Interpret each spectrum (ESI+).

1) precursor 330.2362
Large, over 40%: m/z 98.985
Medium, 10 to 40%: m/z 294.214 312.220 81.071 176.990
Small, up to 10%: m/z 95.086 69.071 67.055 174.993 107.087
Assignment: Ion formula C18H33O5+; adduct and structure open. The selected precursor is its M+1 isotope peak. Eluted at 1089 s.

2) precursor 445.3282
Large, over 40%: m/z 106.051 [C3H8NO3+] 382.260 [C21H36NO5+ (C2H9NO lost)] 400.270 60.045 [C2H6NO+] 364.249 [C21H34NO4+ (C2H11NO2 lost)]
Medium, 10 to 40%: m/z 260.150 [C12H22NO5+ (C11H23NO lost)] 242.139 [C12H20NO4+] 67.055 [C5H7+] 383.263 194.118 [C11H16NO2+]
Assignment: Likely formula C23H41NO6 ([M+NH4]+, ion C23H45N2O6+). (p = 0.79). Eluted at 1086 s.

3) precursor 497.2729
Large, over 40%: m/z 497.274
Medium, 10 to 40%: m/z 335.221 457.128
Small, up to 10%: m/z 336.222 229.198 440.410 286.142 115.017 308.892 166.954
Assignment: Ion formula probably C24H42NaO9+. A better scan would help confirm this. Eluted at 1093 s.

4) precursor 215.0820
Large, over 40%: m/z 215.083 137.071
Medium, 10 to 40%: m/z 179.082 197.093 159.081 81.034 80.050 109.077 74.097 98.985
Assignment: Ion formula C12H11N2O2+; adduct and structure open. Eluted at 1082 s.

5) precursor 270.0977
Large, over 40%: m/z 270.097 [precursor] 126.055 [C6H8NO2+ (C6H8O4 lost)]
Medium, 10 to 40%: m/z 135.003 253.119 252.087 81.034 [C5H5O+ (C7H11NO5 lost)] 189.103
Small, up to 10%: m/z 110.061 [C6H8NO+ (C6H8O5 lost)] 85.029 [C4H5O2+ (C8H11NO4 lost)] 204.066
Assignment: Ion formula probably C12H16NO6+. (p = 0.58). Eluted at 1100 s.

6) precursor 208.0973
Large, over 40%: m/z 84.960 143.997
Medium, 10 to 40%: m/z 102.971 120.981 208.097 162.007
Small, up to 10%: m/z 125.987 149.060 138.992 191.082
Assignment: Ion formula probably C11H14NO3+. This spectrum alone may not be enough to confirm it. Much of the strong signal is not assigned to this ion. Eluted at 1087 s.

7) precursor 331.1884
Large, over 40%: m/z 331.189 [precursor]
Medium, 10 to 40%: m/z 98.985
Small, up to 10%: m/z 269.212 107.050 [C7H7O+] 95.085 [C7H11+] 81.071 [C6H9+] 133.102 [C10H13+ (C8H15NaO4 lost)] 99.045 [C5H7O2+] 69.071 [C5H9+] 177.153
Assignment: Likely formula C18H28O4 ([M+Na]+, ion C18H28NaO4+). A better scan would help confirm this. (p = 0.78). Eluted at 1096 s.
Chance of each structure for C18H28O4 [M+Na]+: 5-O-Methylembelin, CCCCCCCCCCCC1=C(O)C(=O)C=C(OC)C1=O (0.28) | something else (0.72)

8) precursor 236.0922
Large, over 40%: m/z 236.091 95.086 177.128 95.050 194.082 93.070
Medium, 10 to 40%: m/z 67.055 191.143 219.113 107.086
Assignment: Losses from the precursor: C2H2O to 194.082. Small ions: 107.086 C8H11+, 95.086 C7H11+, 95.050 C6H7O+, 93.070 C7H9+, 67.055 C5H7+. Eluted at 1085 s.

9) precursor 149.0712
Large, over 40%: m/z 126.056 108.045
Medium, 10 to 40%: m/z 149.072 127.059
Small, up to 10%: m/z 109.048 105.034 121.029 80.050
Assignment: Ion formula probably C8H9N2O+. Much of the strong signal is not assigned to this ion. Eluted at 1082 s.

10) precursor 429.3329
Large, over 40%: m/z 72.082 [C4H10N+] 366.265 118.087 [C5H12NO2+] 394.297 [C23H40NO4+ (H2O + NH3 lost)]
Medium, 10 to 40%: m/z 90.056 [C3H8NO2+] 367.267 81.071 [C6H9+] 277.217
Small, up to 10%: m/z 348.290 95.086 [C7H11+]
Assignment: Likely formula C23H41NO5 ([M+NH4]+, ion C23H45N2O5+). (p = 0.83). Eluted at 1084 s.

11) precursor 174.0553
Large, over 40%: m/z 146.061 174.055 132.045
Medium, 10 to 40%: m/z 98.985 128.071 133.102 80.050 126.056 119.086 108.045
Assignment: Ion formula C10H8NO2+; adduct and structure open. Eluted at 1090 s.

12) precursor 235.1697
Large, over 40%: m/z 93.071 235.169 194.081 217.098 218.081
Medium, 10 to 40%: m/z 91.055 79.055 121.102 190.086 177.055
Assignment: Ion formula C15H23O2+; adduct and structure open. Eluted at 1076 s.

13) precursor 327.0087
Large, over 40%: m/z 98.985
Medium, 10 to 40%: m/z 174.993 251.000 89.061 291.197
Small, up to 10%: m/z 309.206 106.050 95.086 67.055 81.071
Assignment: Ion formula probably C9H19Cl3O4P+. Eluted at 1074 s.

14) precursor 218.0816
Large, over 40%: m/z 218.082 [precursor] 203.144
Medium, 10 to 40%: m/z 200.128 82.945 95.050 [C6H7O+ (C6H5NO2 lost)] 97.065 [C6H9O+ (C6H3NO2 lost)] 201.103 176.071 [C10H10NO2+ (C2H2O lost)] 172.076 [C11H10NO+ (CH2O2 lost)] 81.034 [C5H5O+ (C7H7NO2 lost)]
Assignment: Ion formula probably C12H12NO3+. This spectrum alone may not be enough to confirm it. (p = 0.68). Eluted at 1103 s.

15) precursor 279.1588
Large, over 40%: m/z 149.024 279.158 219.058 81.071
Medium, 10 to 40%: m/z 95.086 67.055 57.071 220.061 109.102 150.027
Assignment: Small ions: 149.024 C8H5O3+, 109.102 C8H13+, 95.086 C7H11+, 81.071 C6H9+. Eluted at 1081 s.

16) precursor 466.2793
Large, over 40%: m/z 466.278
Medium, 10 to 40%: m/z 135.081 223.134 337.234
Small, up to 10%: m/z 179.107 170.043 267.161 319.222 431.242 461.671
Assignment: Small ions: 135.081 C9H11O+. Eluted at 1103 s.

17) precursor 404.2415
Large, over 40%: m/z 404.242 [precursor]
Medium, 10 to 40%: m/z 333.204 [C18H30NaO4+ (C3H5NO lost)]
Small, up to 10%: m/z 386.232 [C21H33NNaO4+ (H2O lost)] 315.195 [C18H28NaO3+ (C3H7NO2 lost)] 183.886 106.050 [C3H8NO3+] 300.197 [C19H26NO2+ (C2H9NaO3 lost)] 167.110 113.907 85.008
Assignment: Ion formula probably C21H35NNaO5+. (p = 0.73). Eluted at 1089 s.
Chance of each structure for C21H35NO5 [M+Na]+: CCCCCC(O)C=CC1C(=NOC)CC(O)C1CC=CCCCC(=O)O (0.10) | something else (0.90)

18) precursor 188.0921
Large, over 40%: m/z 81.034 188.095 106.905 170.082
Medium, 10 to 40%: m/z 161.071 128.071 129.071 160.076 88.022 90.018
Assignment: Losses from the precursor: H2O to 170.082, C2H4O2 to 128.071. Small ions: 170.082 C8H12NO3+, 128.071 C6H10NO2+, 81.034 C5H5O+. Eluted at 1091 s.

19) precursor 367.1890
Large, over 40%: m/z 367.191 [precursor]
Medium, 10 to 40%: m/z 90.056
Small, up to 10%: m/z 95.086 [C7H11+] 69.071 [C5H9+] 81.070 [C6H9+] 278.220 93.070 [C7H9+] 67.055 [C5H7+] 59.050 [C3H7O+] 106.051
Assignment: Likely formula C18H32O5 ([M+K]+, ion C18H32KO5+). This ion alone may not settle the call. (p = 0.70). Eluted at 1080 s.

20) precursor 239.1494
Large, over 40%: m/z 89.061 [C4H9O2+ (C6H14O4 lost)]
Medium, 10 to 40%: m/z 133.086 [C6H13O3+ (C4H10O3 lost)] 221.155 95.050 [C6H7O+ (C4H16O5 lost)] 81.071 [C6H9+ (C4H14O6 lost)] 69.071 [C5H9+ (C5H14O6 lost)] 93.071 [C7H9+ (C3H14O6 lost)] 95.086 [C7H11+ (C3H12O6 lost)] 67.055 [C5H7+ (C5H16O6 lost)] 97.066 [C6H9O+ (C4H14O5 lost)]
Assignment: Likely formula C10H22O6 ([M+H]+, ion C10H23O6+). (p = 0.82). Eluted at 1099 s.
Chance of each structure for C10H22O6 [M+H]+: pentaethylene glycol, OCCOCCOCCOCCOCCO (0.18) | something else (0.82)

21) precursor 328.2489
Large, over 40%: m/z 106.051 [C3H8NO3+] 98.985
Medium, 10 to 40%: m/z 60.045 [C2H6NO+] 293.212 [C18H29O3+ (H2O + NH3 lost)] 328.249 [precursor] 88.040 [C3H6NO2+] 81.071 [C6H9+] 275.201 [C18H27O2+ (2 H2O + NH3 lost)] 174.993 69.071 [C5H9+]
Assignment: Likely formula C18H33NO4 ([M+H]+, ion C18H34NO4+). (p = 0.87). Eluted at 1095 s.

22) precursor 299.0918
Large, over 40%: m/z 299.093 [precursor] 253.087 [C16H13O3+ (CH2O2 lost)] 281.082 [C17H13O4+ (H2O lost)]
Medium, 10 to 40%: m/z 223.076 [C15H11O2+ (C2H4O3 lost)] 106.051 89.061 254.090 281.118 283.176 282.171
Assignment: Likely formula C17H14O5 ([M+H]+, ion C17H15O5+). (p = 0.87). Eluted at 1090 s.

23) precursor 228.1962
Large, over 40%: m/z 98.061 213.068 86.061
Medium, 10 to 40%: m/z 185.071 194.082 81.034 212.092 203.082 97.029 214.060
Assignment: Likely formula C13H25NO2 ([M+H]+, ion C13H26NO2+). Much of the strong signal is not assigned to this ion. Eluted at 1083 s.

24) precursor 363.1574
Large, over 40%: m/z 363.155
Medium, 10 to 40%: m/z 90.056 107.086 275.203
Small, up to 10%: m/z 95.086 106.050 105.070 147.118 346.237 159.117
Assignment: Small ions: 147.118 C11H15+, 107.086 C8H11+, 106.050 C3H8NO3+, 105.070 C8H9+, 95.086 C7H11+, 90.056 C3H8NO2+. Eluted at 1099 s.

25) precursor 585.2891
Large, over 40%: m/z 585.289 [precursor]
Medium, 10 to 40%: m/z 541.301 [C26H46NaO10+ (CO2 lost)]
Small, up to 10%: m/z 542.302 499.289 337.236 [C18H34NaO4+] 500.295 515.683 542.924 249.176 199.975
Assignment: Ion formula probably C27H46NaO12+. A better scan would help confirm this. (p = 0.72). Eluted at 1092 s.

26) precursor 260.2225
Large, over 40%: m/z 106.087 [C4H12NO2+ (C10H18O lost)] 88.076 [C4H10NO+ (C10H20O2 lost)]
Medium, 10 to 40%: m/z 260.223 [precursor] 199.170 [C12H23O2+ (C2H7NO lost)] 123.081 [C8H11O+ (C6H19NO2 lost)] 121.065 [C8H9O+ (C6H21NO2 lost)] 106.050 [C3H8NO3+ (C11H22 lost)] 70.066 [C4H8N+ (C10H22O3 lost)] 95.086 [C7H11+ (C7H19NO3 lost)]
Small, up to 10%: m/z 81.034 [C5H5O+ (C9H25NO2 lost)]
Assignment: [M+H]+ of C14H29NO3, probably N,N-bis(2-hydroxyethyl)decanamide, CCCCCCCCCC(=O)N(CCO)CCO. Likely class: Fatty Acyls. (p = 0.73). Eluted at 1075 s.
Chance of each structure for C14H29NO3 [M+H]+: N,N-bis(2-hydroxyethyl)decanamide, CCCCCCCCCC(=O)N(CCO)CCO (0.73) | something else (0.27)

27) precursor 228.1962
Large, over 40%: m/z 212.066 95.086 [C7H11+ (C6H15NO2 lost)]
Medium, 10 to 40%: m/z 109.102 [C8H13+ (C5H13NO2 lost)] 81.071 [C6H9+ (C7H17NO2 lost)] 67.055 [C5H7+ (C8H19NO2 lost)] 83.086 [C6H11+ (C7H15NO2 lost)] 175.149 [C13H19+ (2 H2O + NH3 lost)] 151.087 88.076 193.159 [C13H21O+ (H2O + NH3 lost)]
Assignment: Likely formula C13H22O2 ([M+NH4]+, ion C13H26NO2+). (p = 0.84). Eluted at 1087 s.

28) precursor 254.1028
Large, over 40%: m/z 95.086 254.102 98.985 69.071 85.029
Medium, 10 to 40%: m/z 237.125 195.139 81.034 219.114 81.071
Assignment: Small ions: 95.086 C7H11+, 85.029 C4H5O2+, 81.071 C6H9+, 81.034 C5H5O+. Eluted at 1093 s.

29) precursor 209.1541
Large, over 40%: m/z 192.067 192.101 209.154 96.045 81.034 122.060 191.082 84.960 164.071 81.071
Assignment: Ion formula probably C13H21O2+. Much of the strong signal is not assigned to this ion. Eluted at 1088 s.

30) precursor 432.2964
Large, over 40%: m/z 120.066 [C4H10NO3+] 274.166 [C13H24NO5+ (C9H18O2 lost)] 258.135 [C12H20NO5+ (C10H22O2 lost)] 74.061 [C3H8NO+] 60.045 [C2H6NO+]
Medium, 10 to 40%: m/z 106.051 [C3H8NO3+] 276.145 [C12H22NO6+ (C10H20O lost)] 102.055 [C4H8NO2+] 194.118 [C11H16NO2+] 89.060 [C4H9O2+]
Assignment: Ion formula probably C22H42NO7+. (p = 0.67). Eluted at 1090 s.

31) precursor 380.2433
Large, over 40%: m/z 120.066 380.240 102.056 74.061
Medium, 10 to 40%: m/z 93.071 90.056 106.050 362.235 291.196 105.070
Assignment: Small ions: 120.066 C4H10NO3+, 106.050 C3H8NO3+, 105.070 C8H9+, 102.056 C4H8NO2+, 93.071 C7H9+, 90.056 C3H8NO2+. Eluted at 1074 s.

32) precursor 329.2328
Large, over 40%: m/z 293.212 98.985 106.050 81.071 [C6H9+] 95.086 [C7H11+] 311.222 275.201
Medium, 10 to 40%: m/z 93.070 [C7H9+] 125.097 [C8H13O+] 67.055 [C5H7+]
Assignment: Ion formula C18H33O5+; adduct and structure open. (p = 0.98). Eluted at 1094 s.

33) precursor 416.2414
Large, over 40%: m/z 416.242 [precursor]
Medium, 10 to 40%: m/z 120.066 [C4H10NO3+] 74.061 [C3H8NO+] 380.281 88.077 [C4H10NO+]
Small, up to 10%: m/z 102.056 [C4H8NO2+] 398.233 [C22H33NNaO4+ (H2O lost)] 95.086 [C7H11+] 300.158 [C16H23NNaO3+ (C6H12O2 lost)] 106.050 [C3H8NO3+]
Assignment: Likely formula C22H35NO5 ([M+Na]+, ion C22H35NNaO5+). This ion alone may not settle the call. (p = 0.81). Eluted at 1080 s.

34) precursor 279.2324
Large, over 40%: m/z 279.233 [precursor] 81.071 [C6H9+ (C12H22O2 lost)] 95.086 [C7H11+ (C11H20O2 lost)] 67.055 [C5H7+] 149.024
Medium, 10 to 40%: m/z 219.058 109.102 [C8H13+ (C10H18O2 lost)] 71.086 [C5H11+] 85.102 [C6H13+ (C12H18O2 lost)] 113.097 [C7H13O+ (C11H18O lost)]
Assignment: A weak lead: FA 18:2;O, C18H32O3, [M+H-H2O]+. (p = 0.53). Eluted at 1077 s.

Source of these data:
Source: Cyrtopodium glutiniferum
Mass spectrometer: Q Exactive Plus
Preparation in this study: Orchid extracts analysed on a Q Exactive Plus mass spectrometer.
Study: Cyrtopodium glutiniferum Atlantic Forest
